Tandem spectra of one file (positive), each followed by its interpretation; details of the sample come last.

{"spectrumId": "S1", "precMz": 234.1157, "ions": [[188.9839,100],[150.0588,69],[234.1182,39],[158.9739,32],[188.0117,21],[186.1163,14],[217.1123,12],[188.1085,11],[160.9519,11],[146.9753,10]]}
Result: Probably not a sample metabolite as such: calcium adduct ion, CaC10H21NONa+. Retention 14.1 min.

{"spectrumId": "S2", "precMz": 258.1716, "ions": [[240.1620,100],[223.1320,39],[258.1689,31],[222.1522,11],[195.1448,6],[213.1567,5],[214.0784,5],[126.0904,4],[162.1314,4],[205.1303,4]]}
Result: Best ion formula, uncertain: C13H24NO4+. This scan alone may not settle the call. Retention 14.1 min.

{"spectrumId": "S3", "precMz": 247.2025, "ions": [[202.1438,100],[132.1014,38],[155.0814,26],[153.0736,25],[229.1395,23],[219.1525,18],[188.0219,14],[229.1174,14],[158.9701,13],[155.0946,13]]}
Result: Best ion formula, uncertain: C12H27N2O3+. Retention 14.2 min.

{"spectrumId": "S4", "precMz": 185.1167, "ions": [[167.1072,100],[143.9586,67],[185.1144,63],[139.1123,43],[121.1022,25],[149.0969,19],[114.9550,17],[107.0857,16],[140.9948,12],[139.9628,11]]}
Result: Neutral losses: H2O to 167.1072, 2 H2O to 149.0969, CH2O2 to 139.1123. Low-mass fragments fit 121.1022 C9H13+, 107.0857 C8H11+. Retention 14.1 min.

{"spectrumId": "S5", "precMz": 199.1695, "ions": [[111.1169,100,"C8H15+ (loss of C4H8O2)"],[199.1688,30,"precursor"],[69.0713,23,"C5H9+ (loss of C7H14O2)"],[164.0672,14],[157.9755,11],[157.0579,11],[157.9867,5],[141.1059,4],[141.0435,4],[71.0511,4]]}
Result: Likely formula C12H22O2 ([M+H]+, ion C12H23O2+). This scan alone may not settle the call. Retention 14.1 min.
Possible structures (probability): 1-Octen-3-yl butyrate, C=CC(CCCCC)OC(=O)CCC as [M+H]+ (11%) | CC(C)C(=O)OCC(C)(C)C(O)C(C)C as [M+H-H2O]+ (3%) | something else (86%)

{"spectrumId": "S6", "precMz": 428.1826, "ions": [[235.1080,100,"C12H15N2O3+ (loss of C10H11NO3)"],[202.1427,20,"C10H20NO3+"],[263.1046,14,"C13H15N2O4+ (loss of C9H11NO2)"],[132.1022,12,"C6H14NO2+"],[120.0809,10,"C8H10N+"],[166.0857,6,"C9H12NO2+"],[156.1380,6,"C9H18NO+"],[313.1569,6,"C18H21N2O3+ (loss of C4H5NO3)"],[175.0884,6],[227.1777,6]]}
Result: Likely Asp-Phe-Phe, NC(CC(=O)O)C(=O)NC(Cc1ccccc1)C(=O)NC(Cc1ccccc1)C(=O)O or a close isomer (C22H25N3O6, [M+H]+). Class: Polypeptides. Retention 14.3 min.
Possible structures for C22H25N3O6 [M+H]+ (probability): Asp-Phe-Phe, NC(CC(=O)O)C(=O)NC(Cc1ccccc1)C(=O)NC(Cc1ccccc1)C(=O)O (74%) | something else (26%)

{"spectrumId": "S7", "precMz": 172.2060, "ions": [[172.2066,100,"precursor"],[85.1028,62],[155.1787,60,"C11H23+ (loss of NH3)"],[71.0869,48,"C5H11+ (loss of C6H15N)"],[99.1182,35,"C7H15+ (loss of C4H11N)"],[57.0714,33],[141.9518,14],[139.9855,9],[125.9886,9],[98.9575,6]]}
Result: Composition C11H26N+; not identified further. Class: Organonitrogen compounds. Retention 14.3 min.

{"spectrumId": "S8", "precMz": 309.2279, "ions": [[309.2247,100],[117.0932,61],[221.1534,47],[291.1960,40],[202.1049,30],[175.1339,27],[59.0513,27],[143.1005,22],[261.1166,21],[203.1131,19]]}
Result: No confident match or formula. Retention 14.1 min.

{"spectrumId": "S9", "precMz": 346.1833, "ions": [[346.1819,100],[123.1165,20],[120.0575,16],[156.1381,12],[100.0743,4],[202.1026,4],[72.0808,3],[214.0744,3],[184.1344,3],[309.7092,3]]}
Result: Low-mass fragments fit 72.0808 C4H10N+. Retention 14.2 min.

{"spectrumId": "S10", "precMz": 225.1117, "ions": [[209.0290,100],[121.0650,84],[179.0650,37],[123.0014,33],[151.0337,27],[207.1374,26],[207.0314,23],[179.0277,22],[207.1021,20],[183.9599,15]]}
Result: Best ion formula, uncertain: C12H17O4+. This scan alone may not settle the call. Retention 14.2 min.

{"spectrumId": "S11", "precMz": 147.1018, "ions": [[89.0606,100,"C4H9O2+ (loss of C3H6O)"],[61.0304,30],[119.0665,1],[59.0517,1],[130.0684,1]]}
Result: Likely formula C7H14O3 ([M+H]+, ion C7H15O3+). Retention 14.1 min.
Possible structures for C7H14O3 [M+H]+ (probability): 2-ethoxy-2,4-dimethyl-1,3-dioxolane, CCOC1(C)OCC(C)O1 (7%) | 2-(ethoxymethyl)-4-methyl-1,3-dioxolane, CCOCC1OCC(C)O1 (7%) | 4-ethoxy-2,2-dimethyl-1,3-dioxolane, CCOC1COC(C)(C)O1 (5%) | something else (81%)

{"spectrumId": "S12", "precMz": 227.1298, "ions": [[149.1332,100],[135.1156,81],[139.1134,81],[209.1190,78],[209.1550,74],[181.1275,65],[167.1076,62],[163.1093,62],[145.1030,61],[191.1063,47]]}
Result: Neutral losses: H2O to 209.1190, C2H4O2 to 167.1076. Low-mass fragments fit 149.1332 C11H17+. Retention 14.1 min.

{"spectrumId": "S13", "precMz": 196.0971, "ions": [[136.0749,100],[196.0971,64,"precursor"],[150.0927,30,"C9H12NO+ (loss of CH2O2)"],[168.1025,26,"C9H14NO2+ (loss of CO)"],[154.9669,23],[148.0371,11],[177.9961,10],[178.0739,9],[120.0440,7],[113.9432,5]]}
Result: Best ion formula, uncertain: C10H14NO3+. Another ion of the same compound would help confirm this. Retention 14.1 min.

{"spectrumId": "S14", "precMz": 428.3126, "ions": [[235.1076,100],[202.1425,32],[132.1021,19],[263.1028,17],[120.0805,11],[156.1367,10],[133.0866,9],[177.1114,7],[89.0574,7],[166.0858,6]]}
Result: Candidate ion formulas, none certain: C22H42N3O5+, score 0.13. Retention 14.3 min.

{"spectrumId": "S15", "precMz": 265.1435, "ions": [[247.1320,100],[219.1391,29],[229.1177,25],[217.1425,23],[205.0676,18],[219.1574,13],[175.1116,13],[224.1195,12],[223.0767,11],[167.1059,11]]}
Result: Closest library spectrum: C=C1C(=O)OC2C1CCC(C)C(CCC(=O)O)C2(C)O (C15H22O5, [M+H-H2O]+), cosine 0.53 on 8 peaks; too weak to name it. Candidate ion formulas, none certain: C15H21O4+, score 0.95. Assuming C15H21O4+: fragments: 247.1320 C15H19O3+, 219.1391 C14H19O2+, 175.1116 C12H15O+, 167.1059 C10H15O2+. Neutral losses: H2O to 247.1320, CH2O2 to 219.1391. Retention 14.2 min.

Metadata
Species: Aspergillus sydowii
Acquired on: TripleTOF 5600
Run details: strain: EXF-12860; material: culture supernatant; method: TripleTOF 5600+ positive, Phenyl-Hexyl nanoLC; treatment: 1 M NaCl (optimal); time: 4 days
Data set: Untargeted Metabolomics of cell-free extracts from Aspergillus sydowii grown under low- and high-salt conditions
